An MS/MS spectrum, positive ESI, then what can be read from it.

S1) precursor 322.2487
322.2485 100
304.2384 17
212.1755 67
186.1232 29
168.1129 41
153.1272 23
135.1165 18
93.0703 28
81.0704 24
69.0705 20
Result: Small ions: 168.1129 C8H14N3O+, 153.1272 C10H17O+, 93.0703 C7H9+, 81.0704 C6H9+, 69.0705 C5H9+. No confident formula. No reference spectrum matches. RT = 4.6 min

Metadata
Source: Euphorbiaceae
Mass spectrometer: Q-Exactive Plus
Preparation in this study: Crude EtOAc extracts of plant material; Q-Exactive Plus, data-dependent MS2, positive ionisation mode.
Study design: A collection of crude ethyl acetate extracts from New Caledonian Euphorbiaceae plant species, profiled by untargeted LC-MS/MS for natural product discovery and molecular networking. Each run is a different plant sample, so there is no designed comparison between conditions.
Sample: method: Q-Exactive Plus, ddMS2, positive mode; extract: ethyl acetate; setting: New Caledonia; material: plant crude extract
Study: New Caledonian Euphorbiaceae part1
